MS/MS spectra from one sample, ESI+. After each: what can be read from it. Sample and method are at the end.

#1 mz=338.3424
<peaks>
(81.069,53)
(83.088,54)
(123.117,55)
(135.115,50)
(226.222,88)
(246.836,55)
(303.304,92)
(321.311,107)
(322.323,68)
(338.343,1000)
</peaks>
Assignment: Ion formula C22H44NO+; adduct and structure open. Elutes at 8.3 min.

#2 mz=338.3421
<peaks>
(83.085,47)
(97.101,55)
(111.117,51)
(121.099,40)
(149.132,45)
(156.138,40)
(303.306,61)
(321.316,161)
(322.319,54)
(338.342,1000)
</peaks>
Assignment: A weak lead: FA 22:1 amide, C22H43NO, [M+H]+. Elutes at 8.4 min.

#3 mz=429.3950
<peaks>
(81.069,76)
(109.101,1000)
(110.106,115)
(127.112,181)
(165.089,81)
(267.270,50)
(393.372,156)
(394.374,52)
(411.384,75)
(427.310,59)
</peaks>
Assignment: Ion formula C26H53O4+; adduct and structure open. This scan alone may not settle the call. Elutes at 8.4 min.

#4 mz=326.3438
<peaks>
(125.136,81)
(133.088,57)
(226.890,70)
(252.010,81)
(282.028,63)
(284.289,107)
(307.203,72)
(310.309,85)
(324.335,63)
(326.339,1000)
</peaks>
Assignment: Best ion formula, uncertain: C21H44NO+. This scan alone may not settle the call. Elutes at 8.4 min.

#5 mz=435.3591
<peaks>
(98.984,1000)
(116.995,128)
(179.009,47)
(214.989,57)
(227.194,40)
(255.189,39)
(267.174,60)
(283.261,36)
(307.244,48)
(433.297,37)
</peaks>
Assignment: Tentatively Tris(2-ethylhexyl)phosphate, CCCCC(CC)COP(=O)(OCC(CC)CCCC)OCC(CC)CCCC (C24H51O4P, [M+H]+). Class: Organic phosphoric acids and derivatives. This scan alone may not settle the call. Elutes at 8.2 min.
Structure candidates for C24H51O4P [M+H]+, most likely first: Tris(2-ethylhexyl)phosphate, CCCCC(CC)COP(=O)(OCC(CC)CCCC)OCC(CC)CCCC (52%) | trioctyl phosphate, CCCCCCCCOP(=O)(OCCCCCCCC)OCCCCCCCC (12%) | tris(6-methylheptan-2-yl) phosphate, CC(C)CCCC(C)OP(=O)(OC(C)CCCC(C)C)OC(C)CCCC(C)C (5%) | trioctan-4-yl phosphate, CCCCC(CCC)OP(=O)(OC(CCC)CCCC)OC(CCC)CCCC (4%) | tris(5-methylheptyl) phosphate, CCC(C)CCCCOP(=O)(OCCCCC(C)CC)OCCCCC(C)CC (4%) | other (23%)

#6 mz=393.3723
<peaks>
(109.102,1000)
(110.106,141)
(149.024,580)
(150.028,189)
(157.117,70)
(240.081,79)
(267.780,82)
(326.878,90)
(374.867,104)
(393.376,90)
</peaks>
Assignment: Best ion formula, uncertain: C26H49O2+. This scan alone may not settle the call. Elutes at 8.4 min.

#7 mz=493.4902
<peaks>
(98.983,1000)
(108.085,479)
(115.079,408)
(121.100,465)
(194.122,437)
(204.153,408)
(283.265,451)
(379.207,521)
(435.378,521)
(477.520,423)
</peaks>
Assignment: No confident match or formula. Elutes at 8.4 min.

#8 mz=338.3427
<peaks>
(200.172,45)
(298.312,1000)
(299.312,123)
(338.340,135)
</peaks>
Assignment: Ion formula C22H44NO+; adduct and structure open. This scan alone may not settle the call. Elutes at 8.2 min.

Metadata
Organism: Homo sapiens
Acquired on: maXis impact HD
Extract: 90% ethanol-water
Material: stool (fecal swab)
Method: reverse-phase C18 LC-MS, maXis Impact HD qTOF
Dataset: American Gut Phase 1 - Metabolomics
Accession: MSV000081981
